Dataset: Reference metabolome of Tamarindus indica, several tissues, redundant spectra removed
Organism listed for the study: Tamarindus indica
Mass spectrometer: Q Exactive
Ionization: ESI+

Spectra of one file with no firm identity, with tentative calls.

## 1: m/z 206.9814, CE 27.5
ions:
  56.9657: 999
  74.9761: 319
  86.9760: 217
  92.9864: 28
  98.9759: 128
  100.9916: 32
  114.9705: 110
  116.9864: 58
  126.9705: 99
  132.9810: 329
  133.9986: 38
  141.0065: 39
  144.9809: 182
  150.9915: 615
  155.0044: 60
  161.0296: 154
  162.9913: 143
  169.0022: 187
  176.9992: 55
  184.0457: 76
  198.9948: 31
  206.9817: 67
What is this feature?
Neutral losses: CO2 to 162.9913, C2H2O3 to 132.9810.

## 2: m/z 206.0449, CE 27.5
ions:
  56.9658: 11
  60.0453: 12
  81.0342: 23
  85.0292: 12
  97.0289: 12
  98.0970: 11
  108.0446: 18
  132.0446: 210  # C8H6NO+ (C2H2O3 lost)
  144.1021: 19
  150.0271: 19
  151.0394: 19
  160.0402: 14
  160.0760: 10
  178.0500: 999  # C9H8NO3+ (CO lost)
  206.0449: 516  # precursor
What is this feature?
[M+H]+ of C10H7NO4; best candidate, uncertain: xanthurenic acid, O=C(O)c1cc(O)c2cccc(O)c2n1. Likely class: Quinolines and derivatives.
Candidates for C10H7NO4 [M+H]+, with the chance of each: xanthurenic acid, O=C(O)c1cc(O)c2cccc(O)c2n1: 66% | not listed: 34%

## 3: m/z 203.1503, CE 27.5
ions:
  70.0660: 999  # C4H8N+
  71.0501: 60  # C4H7O+
  71.0612: 287  # C3H7N2+
  72.0816: 56  # C4H10N+
  84.0814: 36
  88.0876: 293  # C3H10N3+
  98.0606: 219  # C5H8NO+
  100.0763: 24
  112.1126: 80  # C7H14N+ (CH5N3O2 lost)
  114.0552: 37
  115.0870: 86  # C5H11N2O+ (C3H8N2O lost)
  116.0709: 475  # C5H10NO2+ (C3H9N3 lost)
  129.1387: 40  # C7H17N2+ (CH2N2O2 lost)
  133.0974: 72  # C5H13N2O2+ (C3H6N2 lost)
  140.0704: 60
  144.0657: 173
  157.0978: 26
  158.0808: 33
  158.0929: 38
  158.1290: 198  # C7H16N3O+ (CH3NO lost)
  172.1082: 111  # C7H14N3O2+ (CH5N lost)
  203.1506: 472  # precursor
Annotation?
[M+H]+ of C8H18N4O2; best candidate, uncertain: Symmetric dimethylarginine, CN=C(NC)NCCCC(N)C(=O)O. Likely class: Carboxylic acids and derivatives.
Candidates for C8H18N4O2 [M+H]+, with the chance of each: Symmetric dimethylarginine, CN=C(NC)NCCCC(N)C(=O)O: 50% | N,N-dimethylarginine, [H]N=C(NCCCC(N)C(=O)O)N(C)C: 12% | not listed: 38%
